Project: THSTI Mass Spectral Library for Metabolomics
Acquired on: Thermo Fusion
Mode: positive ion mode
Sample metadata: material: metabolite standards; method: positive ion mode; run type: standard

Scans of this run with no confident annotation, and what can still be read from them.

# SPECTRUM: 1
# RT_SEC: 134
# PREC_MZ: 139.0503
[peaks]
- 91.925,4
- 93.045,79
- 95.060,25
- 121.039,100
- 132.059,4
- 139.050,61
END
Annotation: [M+H]+ of C6H6N2O2, probably Urocanic acid, O=C(O)C=Cc1cnc[nH]1. Class: Azoles. Estimated probability 0.80.
Structure candidates for C6H6N2O2 [M+H]+, most likely first: 0.80 Urocanic acid, O=C(O)C=Cc1cnc[nH]1; 0.20 not listed
Peak assignments: 139.050 C6H7N2O2+ precursor; 121.039 C6H5N2O+ (loss of H2O); 95.060 C5H7N2+ (loss of CO2); 93.045 C5H5N2+ (loss of CH2O2)

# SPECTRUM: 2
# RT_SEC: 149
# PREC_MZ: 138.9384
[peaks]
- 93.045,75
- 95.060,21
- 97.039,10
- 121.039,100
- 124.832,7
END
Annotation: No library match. No confident formula.

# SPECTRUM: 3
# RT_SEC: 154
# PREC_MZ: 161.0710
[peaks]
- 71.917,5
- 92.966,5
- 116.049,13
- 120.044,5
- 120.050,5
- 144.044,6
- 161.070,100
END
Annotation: Ion formula C9H9N2O+; adduct and structure open. This scan alone may not settle the call. Estimated probability 0.98.
Peak assignments: 161.070 C9H9N2O+ precursor; 144.044 C9H6NO+ (loss of NH3); 120.044 C7H6NO+ (loss of C2H3N); 116.049 C8H6N+ (loss of CH3NO)

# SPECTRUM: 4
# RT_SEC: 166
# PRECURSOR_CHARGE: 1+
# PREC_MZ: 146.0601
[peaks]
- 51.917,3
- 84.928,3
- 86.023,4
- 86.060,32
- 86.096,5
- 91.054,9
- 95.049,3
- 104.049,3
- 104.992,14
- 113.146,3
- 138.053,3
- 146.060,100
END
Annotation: Ion formula C9H8NO+; adduct and structure open. This scan alone may not settle the call.

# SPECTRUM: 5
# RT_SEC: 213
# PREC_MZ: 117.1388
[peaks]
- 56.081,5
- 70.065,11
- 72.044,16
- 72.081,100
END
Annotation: [M+H]+ of C6H16N2, probably Tetramethylethylenediamine, CN(C)CCN(C)C. Class: Organonitrogen compounds. Estimated probability 0.79.
Structure candidates for C6H16N2 [M+H]+, most likely first: 0.79 Tetramethylethylenediamine, CN(C)CCN(C)C; 0.04 N,N'-Diethylethylenediamine, CCNCCNCC; 0.17 not listed
Peak assignments: 72.081 C4H10N+ (loss of C2H7N)

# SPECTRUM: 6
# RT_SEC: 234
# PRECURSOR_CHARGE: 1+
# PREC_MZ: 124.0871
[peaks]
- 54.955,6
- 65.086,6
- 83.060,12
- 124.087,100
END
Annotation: Ion formula C6H10N3+; adduct and structure open.

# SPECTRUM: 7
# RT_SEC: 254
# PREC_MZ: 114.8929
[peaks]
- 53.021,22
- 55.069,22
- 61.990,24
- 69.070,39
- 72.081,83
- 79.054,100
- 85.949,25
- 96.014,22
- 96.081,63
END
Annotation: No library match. No confident formula.

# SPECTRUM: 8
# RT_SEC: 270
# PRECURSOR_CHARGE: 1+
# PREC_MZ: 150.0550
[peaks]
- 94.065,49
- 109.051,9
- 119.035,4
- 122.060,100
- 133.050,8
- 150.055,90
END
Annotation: C8H8NO2+; most likely C8H7NO2 as [M+H]+. No structure assigned. This scan alone may not settle the call. Estimated probability 0.91.
Structure candidates for C8H7NO2 [M+H]+, most likely first: 0.31 4-Hydroxymandelonitrile, N#CC(O)c1ccc(O)cc1; 0.05 4,7-dihydro-1H-indole-2,3-dione, O=C1NC2=C(CC=CC2)C1=O; 0.03 6,7-dihydro-1H-indole-2,3-dione, O=C1NC2=C(C=CCC2)C1=O; 0.61 not listed
Peak assignments: 150.055 C8H8NO2+ precursor; 122.060 C7H8NO+ (loss of CO); 94.065 C6H8N+ (loss of C2O2)

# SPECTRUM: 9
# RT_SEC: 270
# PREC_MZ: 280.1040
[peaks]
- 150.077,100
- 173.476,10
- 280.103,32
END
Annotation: Ion formula C11H14N5O4+; adduct and structure open. Another ion of the same compound would help confirm this. Estimated probability 0.93.

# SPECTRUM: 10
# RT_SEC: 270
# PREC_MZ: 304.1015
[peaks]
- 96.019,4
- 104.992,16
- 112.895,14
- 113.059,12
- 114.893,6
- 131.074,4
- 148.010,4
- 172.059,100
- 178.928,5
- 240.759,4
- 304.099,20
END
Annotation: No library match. No confident formula. Neutral losses: C5H8O4 to 172.059. Small ions: 113.059 C6H9O2+.

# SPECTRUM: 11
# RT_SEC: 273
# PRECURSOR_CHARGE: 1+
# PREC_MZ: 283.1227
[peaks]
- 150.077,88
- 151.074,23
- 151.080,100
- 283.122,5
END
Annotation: Tentative composition C12H19N4O2S+. Another ion of the same compound would help confirm this. Much of the strong signal is not assigned to this ion.

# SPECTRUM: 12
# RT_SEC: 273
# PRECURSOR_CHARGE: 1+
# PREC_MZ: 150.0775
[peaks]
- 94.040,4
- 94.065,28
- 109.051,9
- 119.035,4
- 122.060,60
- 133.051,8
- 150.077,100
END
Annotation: C6H8N5+; most likely C6H7N5 as [M+H]+. No structure assigned.

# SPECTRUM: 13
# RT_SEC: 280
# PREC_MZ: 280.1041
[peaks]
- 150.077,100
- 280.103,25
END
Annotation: Tentative composition C11H14N5O4+. Class: Imidazopyrimidines. Estimated probability 0.87.

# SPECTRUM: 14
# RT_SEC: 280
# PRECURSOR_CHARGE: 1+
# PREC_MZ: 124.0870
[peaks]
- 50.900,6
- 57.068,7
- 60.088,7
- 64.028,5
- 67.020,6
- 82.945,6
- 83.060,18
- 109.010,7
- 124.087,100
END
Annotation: Tentative composition C6H10N3+.

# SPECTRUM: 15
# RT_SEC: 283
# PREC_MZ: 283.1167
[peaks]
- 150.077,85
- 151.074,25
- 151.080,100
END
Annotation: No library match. No confident formula. Neutral losses: C5H8O4 to 151.074. Small ions: 150.077 C6H8N5+.

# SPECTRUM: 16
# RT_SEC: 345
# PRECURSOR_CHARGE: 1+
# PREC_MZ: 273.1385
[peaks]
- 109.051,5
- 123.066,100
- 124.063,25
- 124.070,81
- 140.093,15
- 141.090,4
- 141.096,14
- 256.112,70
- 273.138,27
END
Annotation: Tentative composition C10H18N5O4+. What was isolated is the M+1 isotope of that ion.

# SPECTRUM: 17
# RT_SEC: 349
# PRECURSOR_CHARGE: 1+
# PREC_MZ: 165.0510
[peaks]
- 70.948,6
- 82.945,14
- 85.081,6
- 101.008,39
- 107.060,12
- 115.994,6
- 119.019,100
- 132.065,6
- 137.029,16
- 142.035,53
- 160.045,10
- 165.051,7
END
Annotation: Likely magnesium adduct ion: MgC6H9N2O2+. Estimated probability 0.76.

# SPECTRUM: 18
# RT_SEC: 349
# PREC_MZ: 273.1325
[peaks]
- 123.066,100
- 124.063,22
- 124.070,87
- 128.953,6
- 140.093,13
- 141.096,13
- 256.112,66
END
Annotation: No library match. No confident formula. Small ions: 140.093 C5H10N5+, 123.066 C5H7N4+.

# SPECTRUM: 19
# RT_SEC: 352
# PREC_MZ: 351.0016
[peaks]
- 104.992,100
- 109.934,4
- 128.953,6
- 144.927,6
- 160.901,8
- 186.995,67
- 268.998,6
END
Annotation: Likely salt cluster ion: C8H12O8Na5+. Estimated probability 0.97.

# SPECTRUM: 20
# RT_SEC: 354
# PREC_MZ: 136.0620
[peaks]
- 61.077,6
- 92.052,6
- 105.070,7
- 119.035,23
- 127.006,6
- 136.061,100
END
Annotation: Ion formula C5H6N5+; adduct and structure open.

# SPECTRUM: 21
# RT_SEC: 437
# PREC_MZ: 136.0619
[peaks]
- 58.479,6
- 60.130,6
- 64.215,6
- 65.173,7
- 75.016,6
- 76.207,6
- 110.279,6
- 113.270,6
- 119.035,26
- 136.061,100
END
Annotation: Ion formula C5H6N5+; adduct and structure open. This scan alone may not settle the call.

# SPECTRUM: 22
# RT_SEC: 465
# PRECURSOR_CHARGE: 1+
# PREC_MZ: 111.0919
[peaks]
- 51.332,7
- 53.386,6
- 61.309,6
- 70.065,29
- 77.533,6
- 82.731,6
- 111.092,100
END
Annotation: Ion formula C6H11N2+; adduct and structure open. This scan alone may not settle the call.

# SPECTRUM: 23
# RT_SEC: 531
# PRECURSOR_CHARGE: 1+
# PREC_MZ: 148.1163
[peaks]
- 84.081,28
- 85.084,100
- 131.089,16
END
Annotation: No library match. No confident formula. Neutral losses: NH3 to 131.089.

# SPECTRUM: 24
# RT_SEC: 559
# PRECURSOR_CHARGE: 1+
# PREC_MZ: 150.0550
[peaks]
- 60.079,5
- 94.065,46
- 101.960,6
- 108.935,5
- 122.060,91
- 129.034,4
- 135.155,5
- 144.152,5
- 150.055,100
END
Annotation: C8H8NO2+; most likely C8H7NO2 as [M+H]+. No structure assigned. Estimated probability 0.88.
Structure candidates for C8H7NO2 [M+H]+, most likely first: 0.18 6,7-dihydro-1H-indole-2,3-dione, O=C1NC2=C(C=CCC2)C1=O; 0.08 4-Hydroxymandelonitrile, N#CC(O)c1ccc(O)cc1; 0.74 not listed
Peak assignments: 150.055 C8H8NO2+ precursor; 122.060 C7H8NO+ (loss of CO); 94.065 C6H8N+ (loss of C2O2)

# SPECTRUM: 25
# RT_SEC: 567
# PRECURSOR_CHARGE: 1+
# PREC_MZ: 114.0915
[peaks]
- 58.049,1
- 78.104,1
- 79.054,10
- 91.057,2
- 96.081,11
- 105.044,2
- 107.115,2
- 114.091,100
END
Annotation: C6H12NO+; most likely C6H11NO as [M+H]+. No structure assigned. Estimated probability 0.87.
Structure candidates, most likely first: 0.11 6-aminobicyclo[3.1.0]hexan-2-ol, NC1C2CCC(O)C12 as [M+H]+; 0.06 Aminocaproic acid, NCCCCCC(=O)O as [M+H-H2O]+; 0.04 1-(aminomethyl)cyclopent-2-en-1-ol, NCC1(O)C=CCC1 as [M+H]+; 0.79 not listed
Peak assignments: 114.091 C6H12NO+ precursor; 96.081 C6H10N+ (loss of H2O); 79.054 C6H7+ (loss of H2O + NH3)
